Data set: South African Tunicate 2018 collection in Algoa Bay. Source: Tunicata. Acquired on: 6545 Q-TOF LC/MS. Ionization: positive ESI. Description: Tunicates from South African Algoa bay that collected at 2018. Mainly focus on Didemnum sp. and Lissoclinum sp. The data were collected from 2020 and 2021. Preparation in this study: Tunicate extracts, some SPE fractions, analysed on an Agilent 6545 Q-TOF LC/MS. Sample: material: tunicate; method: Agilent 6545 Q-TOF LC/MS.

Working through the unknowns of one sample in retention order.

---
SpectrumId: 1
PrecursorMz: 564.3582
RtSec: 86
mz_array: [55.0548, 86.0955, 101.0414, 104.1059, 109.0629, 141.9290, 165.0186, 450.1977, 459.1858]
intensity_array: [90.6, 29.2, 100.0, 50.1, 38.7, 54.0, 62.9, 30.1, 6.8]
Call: Ion formula probably C24H54NO13+. A better scan would help confirm this.

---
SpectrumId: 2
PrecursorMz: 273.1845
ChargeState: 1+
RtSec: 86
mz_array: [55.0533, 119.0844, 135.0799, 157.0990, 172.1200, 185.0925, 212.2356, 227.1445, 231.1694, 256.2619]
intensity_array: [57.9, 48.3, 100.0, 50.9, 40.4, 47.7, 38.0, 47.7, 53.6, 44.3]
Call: Main product ions: 135.0799 C9H11O+, 55.0533 C4H7+. Ion formula probably C18H25O2+.

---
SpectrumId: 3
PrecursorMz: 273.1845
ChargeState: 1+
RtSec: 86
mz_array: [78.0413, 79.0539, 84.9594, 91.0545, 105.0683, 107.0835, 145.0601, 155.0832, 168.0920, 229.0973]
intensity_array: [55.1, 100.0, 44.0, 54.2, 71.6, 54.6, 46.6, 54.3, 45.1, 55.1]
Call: Ion formula probably C18H25O2+. Much of the strong signal is not assigned to this ion.

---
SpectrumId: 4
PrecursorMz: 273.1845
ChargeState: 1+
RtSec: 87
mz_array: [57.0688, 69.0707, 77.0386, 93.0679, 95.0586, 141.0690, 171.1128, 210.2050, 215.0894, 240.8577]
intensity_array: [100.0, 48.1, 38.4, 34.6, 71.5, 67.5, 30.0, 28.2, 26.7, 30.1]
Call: Ion formula probably C18H25O2+. A better scan would help confirm this.

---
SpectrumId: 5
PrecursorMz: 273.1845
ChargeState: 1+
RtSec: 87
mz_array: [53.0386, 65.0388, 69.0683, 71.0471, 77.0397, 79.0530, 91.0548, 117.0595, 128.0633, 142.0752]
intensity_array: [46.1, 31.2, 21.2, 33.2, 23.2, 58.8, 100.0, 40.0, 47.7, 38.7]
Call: Fragment formulas: 91.0548 C7H7+, 65.0388 C5H5+, 53.0386 C4H5+. Ion formula C18H25O2+; adduct and structure open.

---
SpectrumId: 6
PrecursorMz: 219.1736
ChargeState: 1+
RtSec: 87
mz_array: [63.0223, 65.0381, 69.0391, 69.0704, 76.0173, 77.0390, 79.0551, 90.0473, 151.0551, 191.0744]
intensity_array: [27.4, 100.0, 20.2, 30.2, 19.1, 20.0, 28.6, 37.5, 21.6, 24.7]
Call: Ion formula probably C15H23O+. This spectrum alone may not be enough to confirm it.

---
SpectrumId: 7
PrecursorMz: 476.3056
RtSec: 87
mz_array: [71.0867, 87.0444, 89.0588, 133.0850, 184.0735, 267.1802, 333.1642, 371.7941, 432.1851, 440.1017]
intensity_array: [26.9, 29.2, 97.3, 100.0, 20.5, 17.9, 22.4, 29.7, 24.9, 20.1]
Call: Fragments: 133.0850 C6H13O3+, 89.0588 C4H9O2+, 87.0444 C4H7O2+. [M+NH4]+ of C20H42O11, probably decaethylene glycol, OCCOCCOCCOCCOCCOCCOCCOCCOCCOCCO.
Candidates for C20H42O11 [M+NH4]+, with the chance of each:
- decaethylene glycol, OCCOCCOCCOCCOCCOCCOCCOCCOCCOCCO: 0.87
- none of these: 0.13

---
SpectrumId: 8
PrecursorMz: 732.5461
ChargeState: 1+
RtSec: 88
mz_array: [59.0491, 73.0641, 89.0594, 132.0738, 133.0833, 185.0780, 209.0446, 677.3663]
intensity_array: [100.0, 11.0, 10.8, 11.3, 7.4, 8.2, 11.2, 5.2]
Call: Fragment formulas: 209.0446 C10H9O5+, 73.0641 C4H9O+, 59.0491 C3H7O+. Ion formula probably C36H78NO13+.
Candidates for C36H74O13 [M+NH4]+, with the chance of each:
- CCCCCCOCCOCCOCCOCCOCCOCCOCCOCCOCCOCCOCCOCCOCCCCCC: 0.11
- CCCCCCCOCCOCCOCCOCCOCCOCCOCCOCCOCCOCCOCCOCCOCCCCC: 0.06
- CCCCCCCCOCCOCCOCCOCCOCCOCCOCCOCCOCCOCCOCCOCCOCCCC: 0.06
- CCCCCCCOCCOCCOCCOCCOCCOCCOCCOCCOCCOCCOCCOCCOCC(C)CC: 0.05
- COCCOCCCOCCCOCCCOCCCOCCCOCCCOCCCOCCCOCCCOCCCOCCCO: 0.05
- none of these: 0.67

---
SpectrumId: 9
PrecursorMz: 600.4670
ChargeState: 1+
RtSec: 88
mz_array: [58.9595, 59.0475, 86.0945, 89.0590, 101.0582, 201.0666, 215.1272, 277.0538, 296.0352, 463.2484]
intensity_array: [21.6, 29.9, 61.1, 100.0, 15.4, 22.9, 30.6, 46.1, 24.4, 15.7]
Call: [M+NH4]+ of C30H62O10; a weak lead is Polidocanol, CCCCCCCCCCCCOCCOCCOCCOCCOCCOCCOCCOCCOCCO or something close to it.

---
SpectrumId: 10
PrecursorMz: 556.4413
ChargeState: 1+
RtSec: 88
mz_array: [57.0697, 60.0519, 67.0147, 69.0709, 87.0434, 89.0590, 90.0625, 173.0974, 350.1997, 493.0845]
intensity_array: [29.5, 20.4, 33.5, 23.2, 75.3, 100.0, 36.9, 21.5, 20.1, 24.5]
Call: Ion C28H62NO9+, likely [M+NH4]+ of C28H58O9; structure open. Likely class: Organooxygen compounds. A better scan would help confirm this.
Candidates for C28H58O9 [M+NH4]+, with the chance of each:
- Octaethylene glycol monododecyl ether, CCCCCCCCCCCCOCCOCCOCCOCCOCCOCCOCCOCCO: 0.40
- CCCCCCOCCOCCOCCOCCOCCOCCOCCOCCOCCCCCC: 0.09
- none of these: 0.51

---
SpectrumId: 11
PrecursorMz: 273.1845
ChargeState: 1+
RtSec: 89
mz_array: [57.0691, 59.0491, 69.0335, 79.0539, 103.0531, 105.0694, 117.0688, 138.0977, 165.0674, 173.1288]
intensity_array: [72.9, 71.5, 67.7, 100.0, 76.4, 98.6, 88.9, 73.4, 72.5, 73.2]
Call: Fragments with one fitting formula: 105.0694 C8H9+, 79.0539 C6H7+, 59.0491 C3H7O+, 57.0691 C4H9+.

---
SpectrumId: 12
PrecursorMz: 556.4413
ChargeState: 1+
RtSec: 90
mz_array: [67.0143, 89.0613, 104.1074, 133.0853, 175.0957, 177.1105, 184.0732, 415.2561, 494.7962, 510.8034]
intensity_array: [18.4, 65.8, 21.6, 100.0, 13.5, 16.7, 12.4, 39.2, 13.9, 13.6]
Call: Assigned ions: 175.0957 C8H15O4+, 133.0853 C6H13O3+. Ion formula probably C28H62NO9+. Much of the strong signal is not assigned to this ion.

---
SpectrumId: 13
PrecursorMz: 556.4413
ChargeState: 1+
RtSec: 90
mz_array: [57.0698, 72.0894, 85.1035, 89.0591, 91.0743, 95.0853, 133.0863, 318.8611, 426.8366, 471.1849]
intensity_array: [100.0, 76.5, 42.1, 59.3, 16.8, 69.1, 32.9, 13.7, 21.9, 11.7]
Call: Likely Octaethylene glycol monododecyl ether, CCCCCCCCCCCCOCCOCCOCCOCCOCCOCCOCCOCCO or a close isomer (C28H58O9, [M+NH4]+). Likely class: Organooxygen compounds.
Candidates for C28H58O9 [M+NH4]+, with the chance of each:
- Octaethylene glycol monododecyl ether, CCCCCCCCCCCCOCCOCCOCCOCCOCCOCCOCCOCCO: 0.74
- none of these: 0.26

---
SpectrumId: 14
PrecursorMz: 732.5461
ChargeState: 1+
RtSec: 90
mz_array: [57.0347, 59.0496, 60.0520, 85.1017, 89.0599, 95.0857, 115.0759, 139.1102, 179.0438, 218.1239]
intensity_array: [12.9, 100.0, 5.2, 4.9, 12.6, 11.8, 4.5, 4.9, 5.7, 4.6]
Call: Fragment formulas: 89.0599 C4H9O2+, 59.0496 C3H7O+. [M+NH4]+ of C36H74O13, probably PPG (12), CC(O)COC(C)COC(C)COC(C)COC(C)COC(C)COC(C)COC(C)COC(C)COC(C)COC(C)COC(C)CO.
Candidates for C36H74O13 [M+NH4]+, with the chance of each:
- PPG (12), CC(O)COC(C)COC(C)COC(C)COC(C)COC(C)COC(C)COC(C)COC(C)COC(C)COC(C)COC(C)CO: 0.88
- none of these: 0.12

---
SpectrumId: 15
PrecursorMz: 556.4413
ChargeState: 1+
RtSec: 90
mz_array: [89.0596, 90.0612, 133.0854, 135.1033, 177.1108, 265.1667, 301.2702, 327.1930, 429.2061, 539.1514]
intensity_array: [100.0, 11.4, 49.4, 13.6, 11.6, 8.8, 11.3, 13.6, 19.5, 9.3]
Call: Assigned ions: 133.0854 C6H13O3+, 89.0596 C4H9O2+. Ion C28H62NO9+, likely [M+NH4]+ of C28H58O9; structure open. Likely class: Organooxygen compounds.
Candidates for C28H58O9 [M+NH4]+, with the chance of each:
- Octaethylene glycol monododecyl ether, CCCCCCCCCCCCOCCOCCOCCOCCOCCOCCOCCOCCO: 0.50
- none of these: 0.50

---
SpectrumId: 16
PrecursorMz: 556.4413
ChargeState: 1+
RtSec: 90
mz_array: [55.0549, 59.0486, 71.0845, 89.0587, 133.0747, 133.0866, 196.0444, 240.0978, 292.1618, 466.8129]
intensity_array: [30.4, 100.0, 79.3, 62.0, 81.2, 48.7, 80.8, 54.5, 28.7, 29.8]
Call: Assigned ions: 196.0444 C5H10NO7+, 133.0866 C6H13O3+, 89.0587 C4H9O2+, 59.0486 C3H7O+, 55.0549 C4H7+. Ion formula C28H62NO9+; adduct and structure open.

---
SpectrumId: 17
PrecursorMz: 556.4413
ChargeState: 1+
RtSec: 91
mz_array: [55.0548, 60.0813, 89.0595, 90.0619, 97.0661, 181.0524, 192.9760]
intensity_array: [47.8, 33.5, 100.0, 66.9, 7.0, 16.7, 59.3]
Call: Main product ions: 89.0595 C4H9O2+, 55.0548 C4H7+. Ion formula probably C28H62NO9+.

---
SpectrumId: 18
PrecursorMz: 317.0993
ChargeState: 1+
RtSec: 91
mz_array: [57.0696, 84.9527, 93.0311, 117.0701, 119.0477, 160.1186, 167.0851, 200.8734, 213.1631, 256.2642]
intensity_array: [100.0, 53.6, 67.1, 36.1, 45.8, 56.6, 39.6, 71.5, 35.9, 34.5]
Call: Ion formula probably C15H18NaO6+.

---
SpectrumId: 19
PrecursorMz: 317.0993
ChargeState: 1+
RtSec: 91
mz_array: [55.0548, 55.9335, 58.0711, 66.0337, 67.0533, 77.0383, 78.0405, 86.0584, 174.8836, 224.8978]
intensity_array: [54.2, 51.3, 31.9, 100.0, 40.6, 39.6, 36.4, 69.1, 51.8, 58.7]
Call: Fragments with one fitting formula: 77.0383 C6H5+, 67.0533 C5H7+, 66.0337 C4H4N+, 55.0548 C4H7+.

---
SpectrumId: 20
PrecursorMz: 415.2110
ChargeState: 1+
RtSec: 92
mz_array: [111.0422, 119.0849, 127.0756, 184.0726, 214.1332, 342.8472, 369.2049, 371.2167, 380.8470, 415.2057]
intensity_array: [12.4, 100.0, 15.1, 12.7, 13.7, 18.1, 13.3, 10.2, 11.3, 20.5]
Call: Precursor loses CH2O2 to 369.2049. Fragment formulas: 369.2049 C23H29O4+, 127.0756 C7H11O2+, 119.0849 C9H11+. Ion formula probably C24H31O6+.
Candidates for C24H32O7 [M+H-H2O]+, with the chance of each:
- Schizandrin, COc1cc2c(c(OC)c1OC)-c1c(cc(OC)c(OC)c1OC)CC(C)(O)C(C)C2: 0.14
- none of these: 0.86

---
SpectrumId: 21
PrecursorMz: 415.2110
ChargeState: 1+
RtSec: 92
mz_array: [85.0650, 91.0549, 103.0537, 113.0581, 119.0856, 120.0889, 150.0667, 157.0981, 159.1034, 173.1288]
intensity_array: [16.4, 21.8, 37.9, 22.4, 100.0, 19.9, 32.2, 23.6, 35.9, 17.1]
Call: Fragments: 119.0856 C9H11+, 103.0537 C8H7+, 91.0549 C7H7+, 85.0650 C5H9O+. Ion formula probably C24H31O6+.
Candidates, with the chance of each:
- Schizandrin, COc1cc2c(c(OC)c1OC)-c1c(cc(OC)c(OC)c1OC)CC(C)(O)C(C)C2 as [M+H-H2O]+: 0.11
- Dimethyldibenzylidene sorbitol, Cc1ccc(C2OC3COC(c4ccc(C)c(C)c4)OC3C(C(O)CO)O2)cc1C as [M+H]+: 0.05
- none of these: 0.84

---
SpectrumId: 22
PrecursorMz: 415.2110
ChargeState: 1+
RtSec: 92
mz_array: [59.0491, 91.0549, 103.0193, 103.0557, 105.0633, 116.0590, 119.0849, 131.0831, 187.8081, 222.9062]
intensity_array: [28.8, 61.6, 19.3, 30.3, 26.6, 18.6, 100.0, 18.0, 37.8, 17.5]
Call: Assigned ions: 119.0849 C9H11+, 91.0549 C7H7+, 59.0491 C3H7O+. Ion formula probably C24H31O6+.

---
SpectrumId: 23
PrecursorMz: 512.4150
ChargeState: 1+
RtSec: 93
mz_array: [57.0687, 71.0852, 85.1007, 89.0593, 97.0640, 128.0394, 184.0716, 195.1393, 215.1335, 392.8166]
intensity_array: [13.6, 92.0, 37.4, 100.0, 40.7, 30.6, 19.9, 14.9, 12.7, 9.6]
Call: Assigned ions: 89.0593 C4H9O2+, 71.0852 C5H11+. Ion C26H58NO8+, likely [M+NH4]+ of C26H54O8; structure open. Likely class: Organooxygen compounds.
Candidates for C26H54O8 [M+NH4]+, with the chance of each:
- Dodecylheptaglycol, CCCCCCCCCCCCOCCOCCOCCOCCOCCOCCOCCO: 0.53
- none of these: 0.47

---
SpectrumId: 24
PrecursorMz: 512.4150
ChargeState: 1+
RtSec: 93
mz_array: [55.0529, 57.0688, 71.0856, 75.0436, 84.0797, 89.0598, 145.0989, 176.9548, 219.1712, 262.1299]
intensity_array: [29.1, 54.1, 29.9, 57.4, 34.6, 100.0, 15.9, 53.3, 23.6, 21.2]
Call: Main product ions: 89.0598 C4H9O2+, 75.0436 C3H7O2+, 71.0856 C5H11+. Ion C26H58NO8+, likely [M+NH4]+ of C26H54O8; structure open.

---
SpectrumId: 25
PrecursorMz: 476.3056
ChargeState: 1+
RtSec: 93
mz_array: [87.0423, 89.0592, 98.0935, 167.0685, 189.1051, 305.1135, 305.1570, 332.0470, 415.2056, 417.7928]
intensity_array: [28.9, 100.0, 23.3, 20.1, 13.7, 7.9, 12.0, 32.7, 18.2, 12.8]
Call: [M+NH4]+ of C20H42O11, probably decaethylene glycol, OCCOCCOCCOCCOCCOCCOCCOCCOCCOCCO. Much of the strong signal is not assigned to this ion.

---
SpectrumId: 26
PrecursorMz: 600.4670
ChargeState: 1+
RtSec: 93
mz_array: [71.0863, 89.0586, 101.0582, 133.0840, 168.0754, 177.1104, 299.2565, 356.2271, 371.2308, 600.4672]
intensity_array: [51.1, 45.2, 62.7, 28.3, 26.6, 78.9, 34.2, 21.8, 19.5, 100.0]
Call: Fragments: 356.2271 C15H34NO8+, 299.2565 C18H35O3+, 71.0863 C5H11+. Ion formula C30H66NO10+; adduct and structure open.

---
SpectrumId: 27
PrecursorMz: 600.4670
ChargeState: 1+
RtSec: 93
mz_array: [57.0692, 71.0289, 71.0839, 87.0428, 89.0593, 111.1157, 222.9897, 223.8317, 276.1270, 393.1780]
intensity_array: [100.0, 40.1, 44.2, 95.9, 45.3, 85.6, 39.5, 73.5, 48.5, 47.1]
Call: Ion formula C30H66NO10+; adduct and structure open. A better scan would help confirm this. Much of the strong signal is not assigned to this ion.

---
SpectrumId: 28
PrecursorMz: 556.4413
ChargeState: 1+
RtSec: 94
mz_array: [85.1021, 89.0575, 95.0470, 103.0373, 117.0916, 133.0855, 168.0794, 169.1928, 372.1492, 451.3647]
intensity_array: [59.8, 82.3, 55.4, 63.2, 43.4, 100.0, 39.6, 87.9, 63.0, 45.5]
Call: Peaks explained: 133.0855 C6H13O3+, 117.0916 C6H13O2+, 85.1021 C6H13+. Ion formula C28H62NO9+; adduct and structure open. Much of the strong signal is not assigned to this ion.

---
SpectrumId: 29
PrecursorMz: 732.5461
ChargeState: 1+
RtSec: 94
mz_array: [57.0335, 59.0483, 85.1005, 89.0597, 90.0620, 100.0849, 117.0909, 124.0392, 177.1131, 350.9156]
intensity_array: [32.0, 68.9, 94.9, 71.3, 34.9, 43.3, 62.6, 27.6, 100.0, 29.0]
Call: Main product ions: 89.0597 C4H9O2+, 85.1005 C6H13+. Ion formula probably C36H78NO13+.

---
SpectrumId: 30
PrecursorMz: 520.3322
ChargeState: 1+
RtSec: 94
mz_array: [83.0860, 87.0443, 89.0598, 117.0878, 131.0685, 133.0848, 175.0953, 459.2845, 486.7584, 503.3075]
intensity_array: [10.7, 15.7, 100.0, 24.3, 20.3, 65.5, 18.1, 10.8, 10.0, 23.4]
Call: [M+NH4]+ of C22H46O12, probably undecaethylene glycol, OCCOCCOCCOCCOCCOCCOCCOCCOCCOCCOCCO. A better scan would help confirm this.
Candidates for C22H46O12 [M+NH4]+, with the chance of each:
- undecaethylene glycol, OCCOCCOCCOCCOCCOCCOCCOCCOCCOCCOCCO: 0.81
- none of these: 0.19
